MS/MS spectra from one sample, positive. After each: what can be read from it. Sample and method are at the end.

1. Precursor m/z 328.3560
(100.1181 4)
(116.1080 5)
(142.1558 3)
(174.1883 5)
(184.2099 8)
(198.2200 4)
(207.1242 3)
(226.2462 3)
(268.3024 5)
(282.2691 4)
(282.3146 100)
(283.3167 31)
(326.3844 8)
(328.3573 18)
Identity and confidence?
Likely formula C21H45NO ([M+H]+, ion C21H46NO+). A better scan would help confirm this. (p = 0.84). Retention time: 10.0 min.
Peak assignments: 328.3573 = precursor; 282.3146 = C19H40N+ (C2H6O lost); 268.3024 = C18H38N+ (C3H8O lost); 116.1080 = C6H14NO+

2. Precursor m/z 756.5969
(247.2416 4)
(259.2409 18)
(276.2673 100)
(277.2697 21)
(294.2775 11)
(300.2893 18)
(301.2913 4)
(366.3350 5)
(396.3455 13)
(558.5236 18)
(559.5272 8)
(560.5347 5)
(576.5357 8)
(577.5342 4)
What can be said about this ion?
Tentative composition C43H82NO9+. Another ion of the same compound would help confirm this. Retention time: 9.2 min.

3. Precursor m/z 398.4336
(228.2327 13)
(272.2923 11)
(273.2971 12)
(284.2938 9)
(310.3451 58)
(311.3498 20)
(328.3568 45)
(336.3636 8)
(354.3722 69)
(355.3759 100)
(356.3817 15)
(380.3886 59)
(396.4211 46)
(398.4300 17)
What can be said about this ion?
Tentative composition C26H56NO+. A better scan would help confirm this. Retention time: 9.3 min.

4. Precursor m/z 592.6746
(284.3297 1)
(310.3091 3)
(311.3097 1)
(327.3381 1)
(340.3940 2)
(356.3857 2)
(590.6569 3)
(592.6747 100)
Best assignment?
The ion is C41H86N+. A better scan would help confirm this. Retention time: 9.7 min.

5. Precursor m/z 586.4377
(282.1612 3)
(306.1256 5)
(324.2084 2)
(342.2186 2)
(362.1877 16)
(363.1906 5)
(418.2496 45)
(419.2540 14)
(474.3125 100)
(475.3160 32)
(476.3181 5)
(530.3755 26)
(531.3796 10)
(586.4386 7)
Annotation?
Likely formula C36H60NO3P ([M+H]+, ion C36H61NO3P+). Class: Benzene and substituted derivatives. (p = 0.83). Retention time: 9.7 min.
Possible structures for C36H60NO3P [M+H]+ (probability): CCCCN(CCCC)P(=O)(Oc1ccc(C(C)(C)C)cc1C(C)(C)C)Oc1ccc(C(C)(C)C)cc1C(C)(C)C (in silico): 0.11; CC(C)(C)c1cc(C(C)(C)C)c(OP(N)(=O)Oc2c(C(C)(C)C)cc(C(C)(C)C)cc2C(C)(C)C)c(C(C)(C)C)c1 (in silico): 0.03; none of these: 0.86
Peak assignments: 586.4386 = precursor; 530.3755 = C32H53NO3P+ (C4H8 lost); 474.3125 = C28H45NO3P+; 418.2496 = C24H37NO3P+; 362.1877 = C20H29NO3P+; 306.1256 = C16H21NO3P+

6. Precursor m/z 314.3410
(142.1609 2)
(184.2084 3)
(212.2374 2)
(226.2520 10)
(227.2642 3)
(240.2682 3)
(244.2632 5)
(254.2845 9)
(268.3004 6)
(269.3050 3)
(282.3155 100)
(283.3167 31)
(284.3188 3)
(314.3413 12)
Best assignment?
Tentative composition C20H44NO+. A better scan would help confirm this. (p = 0.80). Retention time: 9.8 min.
Peak assignments: 314.3413 = precursor; 282.3155 = C19H40N+ (CH4O lost); 268.3004 = C18H38N+ (C2H6O lost); 254.2845 = C17H36N+ (C3H8O lost); 244.2632 = C15H34NO+ (C5H10 lost)

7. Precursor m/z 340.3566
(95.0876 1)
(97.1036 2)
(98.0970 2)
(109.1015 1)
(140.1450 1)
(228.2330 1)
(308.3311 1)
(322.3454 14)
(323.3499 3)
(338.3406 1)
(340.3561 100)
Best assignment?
Likely formula C22H45NO ([M+H]+, ion C22H46NO+). Retention time: 9.4 min.

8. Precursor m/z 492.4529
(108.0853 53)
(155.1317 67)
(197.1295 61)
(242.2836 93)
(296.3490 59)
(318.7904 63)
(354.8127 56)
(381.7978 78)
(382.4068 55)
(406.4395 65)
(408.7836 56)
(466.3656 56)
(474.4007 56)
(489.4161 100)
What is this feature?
Tentative composition C30H63KNO+. Another ion of the same compound would help confirm this. Some main peaks are unassigned, so the spectrum may be mixed. Retention time: 9.5 min.

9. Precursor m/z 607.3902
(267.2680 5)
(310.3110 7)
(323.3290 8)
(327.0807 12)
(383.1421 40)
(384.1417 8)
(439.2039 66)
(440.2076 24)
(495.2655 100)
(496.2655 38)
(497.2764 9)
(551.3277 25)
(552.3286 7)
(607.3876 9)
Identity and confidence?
Likely formula C38H55O4P ([M+H]+, ion C38H56O4P+). Class: Organic phosphoric acids and derivatives. (p = 0.82). Retention time: 9.6 min.
Possible structures for C38H55O4P [M+H]+ (probability): CC(C)(C)c1ccc(OP(=O)(Oc2ccc(C(C)(C)C)cc2C(C)(C)C)Oc2ccc(C(C)(C)C)cc2C(C)(C)C)cc1 (in silico): 0.20; none of these: 0.80
Peak assignments: 607.3876 = precursor; 551.3277 = C34H48O4P+ (C4H8 lost); 495.2655 = C30H40O4P+; 439.2039 = C26H32O4P+; 383.1421 = C22H24O4P+; 267.2680 = C18H35O+

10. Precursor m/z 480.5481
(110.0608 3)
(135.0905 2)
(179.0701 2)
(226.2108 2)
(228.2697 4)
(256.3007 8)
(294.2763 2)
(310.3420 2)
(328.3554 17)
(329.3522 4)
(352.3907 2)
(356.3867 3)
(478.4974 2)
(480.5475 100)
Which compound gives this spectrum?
Low-mass fragments fit 110.0608 C6H8NO+. Retention time: 9.4 min.

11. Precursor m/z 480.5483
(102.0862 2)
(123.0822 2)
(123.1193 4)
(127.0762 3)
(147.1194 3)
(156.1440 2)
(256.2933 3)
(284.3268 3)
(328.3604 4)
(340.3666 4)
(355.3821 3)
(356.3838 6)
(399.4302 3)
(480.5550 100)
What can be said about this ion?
Tentative composition C33H70N+. A better scan would help confirm this. Retention time: 10.0 min.

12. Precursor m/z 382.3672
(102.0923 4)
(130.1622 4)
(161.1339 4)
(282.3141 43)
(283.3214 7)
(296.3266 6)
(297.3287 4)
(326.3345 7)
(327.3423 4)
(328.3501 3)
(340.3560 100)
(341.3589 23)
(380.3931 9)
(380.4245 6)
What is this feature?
The ion is C24H48NO2+. A better scan would help confirm this. Retention time: 9.3 min.

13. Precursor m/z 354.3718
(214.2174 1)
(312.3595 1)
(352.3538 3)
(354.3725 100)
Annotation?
The ion is C23H48NO+. A better scan would help confirm this. Retention time: 9.3 min.

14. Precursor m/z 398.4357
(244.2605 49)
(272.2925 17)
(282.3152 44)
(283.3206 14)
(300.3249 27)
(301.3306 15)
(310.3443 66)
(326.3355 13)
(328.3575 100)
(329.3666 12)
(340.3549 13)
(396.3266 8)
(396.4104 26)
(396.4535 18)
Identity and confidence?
Tentative composition C26H56NO+. A better scan would help confirm this. Retention time: 9.8 min.

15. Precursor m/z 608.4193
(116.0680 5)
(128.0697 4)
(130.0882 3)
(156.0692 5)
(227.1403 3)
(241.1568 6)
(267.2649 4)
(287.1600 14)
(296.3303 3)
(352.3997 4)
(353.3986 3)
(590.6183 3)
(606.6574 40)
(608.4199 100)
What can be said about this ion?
Tentative composition C36H60NNaO3P+. Another ion of the same compound would help confirm this. Retention time: 9.7 min.

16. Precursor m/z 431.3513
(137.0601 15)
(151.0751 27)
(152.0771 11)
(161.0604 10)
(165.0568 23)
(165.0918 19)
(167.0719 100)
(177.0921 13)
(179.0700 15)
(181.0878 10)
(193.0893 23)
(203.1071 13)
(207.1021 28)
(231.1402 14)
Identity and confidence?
Likely formula C28H46O3 ([M+H]+, ion C28H47O3+). (p = 0.70). Retention time: 9.2 min.
Possible structures for C28H46O3 [M+H]+ (probability): CC1=C(C)C2=C(CCC(C)(CCCC(C)CCCC(C)CCCC(C)C)O2)C(=O)C1=O: 0.11; CC(=CCC1=C(O)C(C)=C(C)C(=O)C1=O)CCCC(C)CCCC(C)CCCC(C)C: 0.06; Cc1c(O)cc2c(c1C)OC(C)(CCCC(C)CCCC(C)CCCC(C)C)CC2=O: 0.05; Cc1c(O)cc2c(c1C=O)OC(C)(CCCC(C)CCCC(C)CCCC(C)C)CC2: 0.03; none of these: 0.75
Peak assignments: 231.1402 = C15H19O2+; 207.1021 = C12H15O3+; 203.1071 = C13H15O2+; 181.0878 = C10H13O3+; 179.0700 = C10H11O3+; 177.0921 = C11H13O2+; 167.0719 = C9H11O3+; 165.0918 = C10H13O2+; 161.0604 = C10H9O2+; 151.0751 = C9H11O2+; 137.0601 = C8H9O2+

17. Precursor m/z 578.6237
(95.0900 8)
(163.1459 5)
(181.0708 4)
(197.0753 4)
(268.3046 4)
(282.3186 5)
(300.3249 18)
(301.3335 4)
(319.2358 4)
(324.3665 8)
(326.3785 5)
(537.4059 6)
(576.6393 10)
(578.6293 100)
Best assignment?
Tentative composition C39H80NO+. Retention time: 10.1 min.

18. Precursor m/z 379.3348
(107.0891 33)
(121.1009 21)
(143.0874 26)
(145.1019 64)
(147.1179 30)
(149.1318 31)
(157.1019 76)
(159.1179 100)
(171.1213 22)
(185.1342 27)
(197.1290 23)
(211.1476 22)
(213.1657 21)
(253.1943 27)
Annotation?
Likely formula C28H46O2 ([M+H-2H2O]+, ion C28H43+). Class: Steroids and steroid derivatives. (p = 0.74). Retention time: 9.2 min.
Peak assignments: 253.1943 = C19H25+; 213.1657 = C16H21+; 211.1476 = C16H19+; 185.1342 = C14H17+; 159.1179 = C12H15+; 157.1019 = C12H13+; 147.1179 = C11H15+; 145.1019 = C11H13+; 121.1009 = C9H13+

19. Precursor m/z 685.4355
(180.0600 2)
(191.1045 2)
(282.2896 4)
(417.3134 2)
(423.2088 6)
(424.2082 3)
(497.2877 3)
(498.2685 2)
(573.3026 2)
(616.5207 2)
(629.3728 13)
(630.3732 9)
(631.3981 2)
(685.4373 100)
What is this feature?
The ion is C42H63NaO4P+. Another ion of the same compound would help confirm this. Retention time: 9.9 min.

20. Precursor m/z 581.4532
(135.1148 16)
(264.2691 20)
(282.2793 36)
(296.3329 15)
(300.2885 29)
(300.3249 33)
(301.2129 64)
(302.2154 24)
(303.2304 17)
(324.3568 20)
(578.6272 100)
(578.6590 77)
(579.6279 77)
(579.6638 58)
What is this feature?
Tentative composition C36H62NaO4+. Some main peaks are unassigned, so the spectrum may be mixed. Retention time: 9.6 min.

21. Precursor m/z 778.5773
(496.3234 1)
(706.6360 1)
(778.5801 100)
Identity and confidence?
Likely formula C43H81NO9 ([M+Na]+, ion C43H81NNaO9+). Class: Sphingolipids. A better scan would help confirm this. (p = 0.77). Retention time: 9.2 min.
Peak assignments: 778.5801 = precursor; 496.3234 = C25H47NNaO7+

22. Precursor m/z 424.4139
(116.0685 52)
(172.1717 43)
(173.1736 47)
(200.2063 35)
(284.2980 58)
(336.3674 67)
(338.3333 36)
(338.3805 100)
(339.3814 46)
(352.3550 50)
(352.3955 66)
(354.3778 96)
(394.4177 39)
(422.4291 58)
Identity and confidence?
Tentative composition C27H54NO2+. A better scan would help confirm this. Retention time: 9.9 min.

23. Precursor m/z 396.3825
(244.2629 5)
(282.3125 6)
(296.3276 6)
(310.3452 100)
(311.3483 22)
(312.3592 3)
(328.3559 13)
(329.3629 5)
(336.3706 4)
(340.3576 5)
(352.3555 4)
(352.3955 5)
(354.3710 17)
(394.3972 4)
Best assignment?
Tentative composition C25H50NO2+. A better scan would help confirm this. Retention time: 9.6 min.

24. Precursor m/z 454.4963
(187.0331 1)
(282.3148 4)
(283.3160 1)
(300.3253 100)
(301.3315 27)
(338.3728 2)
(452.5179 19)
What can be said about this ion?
Tentative composition C30H64NO+. (p = 0.81). Retention time: 9.3 min.
Peak assignments: 300.3253 = C19H42NO+; 282.3148 = C19H40N+

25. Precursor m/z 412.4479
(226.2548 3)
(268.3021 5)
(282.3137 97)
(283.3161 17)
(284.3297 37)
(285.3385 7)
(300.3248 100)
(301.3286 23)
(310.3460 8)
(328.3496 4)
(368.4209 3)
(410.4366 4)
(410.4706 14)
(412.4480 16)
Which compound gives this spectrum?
Tentative composition C27H58NO+. A better scan would help confirm this. Retention time: 10.1 min.

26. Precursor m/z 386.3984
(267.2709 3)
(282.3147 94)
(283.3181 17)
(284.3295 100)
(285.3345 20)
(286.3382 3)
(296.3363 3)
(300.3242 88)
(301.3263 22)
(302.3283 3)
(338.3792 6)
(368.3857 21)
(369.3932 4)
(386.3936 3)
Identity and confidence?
Tentative composition C24H52NO2+. Another ion of the same compound would help confirm this. Retention time: 9.3 min.

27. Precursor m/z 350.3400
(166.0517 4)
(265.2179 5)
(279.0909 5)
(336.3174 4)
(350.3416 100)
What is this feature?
The ion is C21H45NNaO+. Another ion of the same compound would help confirm this. Retention time: 10.0 min.

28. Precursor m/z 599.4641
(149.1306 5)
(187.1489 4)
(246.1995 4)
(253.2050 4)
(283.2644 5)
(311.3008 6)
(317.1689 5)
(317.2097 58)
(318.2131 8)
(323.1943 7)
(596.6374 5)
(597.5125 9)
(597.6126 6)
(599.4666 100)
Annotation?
Tentative composition C38H63O5+. Retention time: 9.4 min.

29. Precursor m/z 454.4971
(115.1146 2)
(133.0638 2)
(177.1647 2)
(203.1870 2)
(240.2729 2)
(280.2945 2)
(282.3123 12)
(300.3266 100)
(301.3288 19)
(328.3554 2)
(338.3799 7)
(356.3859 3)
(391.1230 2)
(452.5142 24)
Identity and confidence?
Tentative composition C30H64NO+. (p = 0.81). Retention time: 9.8 min.
Peak assignments: 338.3799 = C23H48N+; 300.3266 = C19H42NO+

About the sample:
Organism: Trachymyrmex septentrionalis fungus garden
MS platform: maXis
Run details: method: C18 reversed phase, ESI positive, maXis Q-TOF; extract: dichloromethane:methanol 2:1; material: fungus garden
Data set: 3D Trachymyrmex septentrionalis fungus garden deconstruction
